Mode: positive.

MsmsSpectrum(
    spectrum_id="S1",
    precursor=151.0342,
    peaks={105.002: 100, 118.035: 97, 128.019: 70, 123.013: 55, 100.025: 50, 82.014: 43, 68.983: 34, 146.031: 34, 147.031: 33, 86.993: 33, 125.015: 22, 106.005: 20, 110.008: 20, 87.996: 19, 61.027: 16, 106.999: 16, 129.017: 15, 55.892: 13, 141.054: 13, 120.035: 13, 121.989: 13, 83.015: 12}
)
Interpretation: Likely magnesium adduct ion: MgC5H7N2O2+. This scan alone may not settle the call. Estimated probability 0.76. Elutes at 58 s.

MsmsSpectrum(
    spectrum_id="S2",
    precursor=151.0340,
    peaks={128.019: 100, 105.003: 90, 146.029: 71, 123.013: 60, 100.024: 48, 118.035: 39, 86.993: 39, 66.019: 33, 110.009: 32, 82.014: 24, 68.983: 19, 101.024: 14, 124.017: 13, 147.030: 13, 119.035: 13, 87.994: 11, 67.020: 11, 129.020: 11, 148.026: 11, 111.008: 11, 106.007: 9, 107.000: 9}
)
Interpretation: Likely magnesium adduct ion: MgC5H7N2O2+. Estimated probability 0.70. Elutes at 60 s.

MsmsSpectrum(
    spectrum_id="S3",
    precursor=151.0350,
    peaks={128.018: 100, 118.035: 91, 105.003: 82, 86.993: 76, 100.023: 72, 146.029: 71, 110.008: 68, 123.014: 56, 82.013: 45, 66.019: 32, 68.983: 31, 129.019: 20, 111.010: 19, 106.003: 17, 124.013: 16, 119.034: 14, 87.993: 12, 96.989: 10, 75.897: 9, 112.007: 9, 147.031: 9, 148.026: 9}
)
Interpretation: Likely magnesium adduct ion: MgC5H7N2O2+. This scan alone may not settle the call. Estimated probability 0.77. Elutes at 60 s.

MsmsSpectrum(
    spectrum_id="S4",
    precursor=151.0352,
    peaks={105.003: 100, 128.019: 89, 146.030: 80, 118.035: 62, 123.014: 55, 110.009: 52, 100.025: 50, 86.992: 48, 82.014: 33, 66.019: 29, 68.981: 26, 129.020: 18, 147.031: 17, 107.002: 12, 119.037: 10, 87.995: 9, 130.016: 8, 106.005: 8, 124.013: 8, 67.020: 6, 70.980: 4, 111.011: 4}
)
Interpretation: Likely magnesium adduct ion: MgC5H7N2O2+. Estimated probability 0.70. Elutes at 61 s.

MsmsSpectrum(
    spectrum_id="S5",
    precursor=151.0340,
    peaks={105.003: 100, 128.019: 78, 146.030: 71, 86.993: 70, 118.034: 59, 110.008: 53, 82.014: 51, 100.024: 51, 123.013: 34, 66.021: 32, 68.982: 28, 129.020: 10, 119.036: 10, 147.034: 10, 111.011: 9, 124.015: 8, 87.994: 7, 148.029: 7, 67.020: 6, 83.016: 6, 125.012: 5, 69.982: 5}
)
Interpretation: Likely magnesium adduct ion: MgC5H7N2O2+. This scan alone may not settle the call. Estimated probability 0.77. Elutes at 62 s.

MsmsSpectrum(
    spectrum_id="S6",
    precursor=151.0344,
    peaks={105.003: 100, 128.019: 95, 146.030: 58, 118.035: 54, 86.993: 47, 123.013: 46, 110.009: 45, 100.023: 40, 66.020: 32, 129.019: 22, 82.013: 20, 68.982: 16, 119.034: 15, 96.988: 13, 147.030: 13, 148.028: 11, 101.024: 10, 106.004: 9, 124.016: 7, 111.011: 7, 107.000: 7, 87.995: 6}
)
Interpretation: Likely magnesium adduct ion: MgC5H7N2O2+. Estimated probability 0.79. Elutes at 62 s.

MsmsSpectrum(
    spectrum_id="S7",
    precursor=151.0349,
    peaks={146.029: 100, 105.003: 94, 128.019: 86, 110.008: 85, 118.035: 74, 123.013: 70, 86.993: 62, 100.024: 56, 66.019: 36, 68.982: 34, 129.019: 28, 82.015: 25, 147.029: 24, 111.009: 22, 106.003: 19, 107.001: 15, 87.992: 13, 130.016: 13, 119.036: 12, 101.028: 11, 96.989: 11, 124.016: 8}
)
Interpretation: Likely magnesium adduct ion: MgC5H7N2O2+. This scan alone may not settle the call. Estimated probability 0.77. Elutes at 63 s.

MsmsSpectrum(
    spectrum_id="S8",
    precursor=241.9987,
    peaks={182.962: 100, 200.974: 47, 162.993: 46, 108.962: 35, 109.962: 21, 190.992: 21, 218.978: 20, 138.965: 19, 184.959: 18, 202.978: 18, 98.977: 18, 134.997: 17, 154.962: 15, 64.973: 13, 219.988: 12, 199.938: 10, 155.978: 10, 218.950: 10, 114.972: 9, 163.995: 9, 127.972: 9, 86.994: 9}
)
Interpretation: Reads as inorganic or metal-containing ion. Estimated probability 0.65. Elutes at 63 s.

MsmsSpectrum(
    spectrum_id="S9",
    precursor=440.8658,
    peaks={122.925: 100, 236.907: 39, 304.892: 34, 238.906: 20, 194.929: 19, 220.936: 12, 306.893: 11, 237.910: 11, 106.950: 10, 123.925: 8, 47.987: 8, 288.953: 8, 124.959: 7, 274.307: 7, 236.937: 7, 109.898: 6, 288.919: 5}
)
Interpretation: Reads as inorganic or metal-containing ion. Estimated probability 0.80. Elutes at 67 s.

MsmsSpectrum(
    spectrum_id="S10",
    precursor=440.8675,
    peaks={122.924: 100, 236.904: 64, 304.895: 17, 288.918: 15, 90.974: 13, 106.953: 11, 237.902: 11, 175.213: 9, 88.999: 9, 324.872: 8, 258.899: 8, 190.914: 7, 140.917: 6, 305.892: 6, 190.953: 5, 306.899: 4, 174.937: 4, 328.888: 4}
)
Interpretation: Reads as inorganic or metal-containing ion. Estimated probability 0.80. Elutes at 68 s.

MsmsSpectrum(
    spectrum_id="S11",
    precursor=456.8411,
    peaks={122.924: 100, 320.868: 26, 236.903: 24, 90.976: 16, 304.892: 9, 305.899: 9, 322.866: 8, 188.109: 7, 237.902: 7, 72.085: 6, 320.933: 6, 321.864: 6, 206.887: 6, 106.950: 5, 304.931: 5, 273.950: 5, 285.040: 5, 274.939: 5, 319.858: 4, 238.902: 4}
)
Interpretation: Reads as inorganic or metal-containing ion. Estimated probability 0.80. Elutes at 69 s.

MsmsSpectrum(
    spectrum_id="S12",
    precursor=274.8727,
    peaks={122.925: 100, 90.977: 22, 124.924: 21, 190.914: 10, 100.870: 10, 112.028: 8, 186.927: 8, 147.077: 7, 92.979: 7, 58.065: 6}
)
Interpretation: Reads as inorganic or metal-containing ion. Estimated probability 0.80. Elutes at 70 s.

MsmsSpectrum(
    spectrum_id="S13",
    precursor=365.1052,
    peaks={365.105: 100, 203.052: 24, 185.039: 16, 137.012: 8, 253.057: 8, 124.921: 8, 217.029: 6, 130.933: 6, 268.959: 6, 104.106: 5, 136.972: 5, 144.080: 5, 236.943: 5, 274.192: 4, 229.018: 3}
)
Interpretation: Mass differences fit C6H10O5 to 203.052. Composition C12H22NaO11+; not identified further. This scan alone may not settle the call. Elutes at 71 s.

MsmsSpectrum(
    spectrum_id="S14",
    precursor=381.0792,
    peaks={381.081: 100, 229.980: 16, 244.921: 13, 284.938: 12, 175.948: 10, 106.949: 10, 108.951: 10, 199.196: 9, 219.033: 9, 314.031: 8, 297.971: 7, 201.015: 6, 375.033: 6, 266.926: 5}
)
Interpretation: Reads as inorganic or metal-containing ion. Estimated probability 0.65. Elutes at 71 s.

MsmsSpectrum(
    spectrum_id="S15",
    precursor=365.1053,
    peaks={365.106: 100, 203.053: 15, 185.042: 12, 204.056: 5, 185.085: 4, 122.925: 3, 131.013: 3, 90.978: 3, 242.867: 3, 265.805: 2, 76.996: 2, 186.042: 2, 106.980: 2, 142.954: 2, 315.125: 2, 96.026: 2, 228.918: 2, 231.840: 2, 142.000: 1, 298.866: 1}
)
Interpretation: Mass differences fit C6H10O5 to 203.053, C6H12O6 to 185.042. C12H22NaO11+; most likely C12H22O11 as [M+Na]+. No structure assigned. Elutes at 71 s.

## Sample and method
Source: Nepenthes x ventrata
Instrument: Bruker Daltonics maXis series
Material: leaf blade
Time: 72 h
Method: concentrated injection, positive mode
Extract: polar (methanol buffer)
Treatment: untreated (no prey)
Project: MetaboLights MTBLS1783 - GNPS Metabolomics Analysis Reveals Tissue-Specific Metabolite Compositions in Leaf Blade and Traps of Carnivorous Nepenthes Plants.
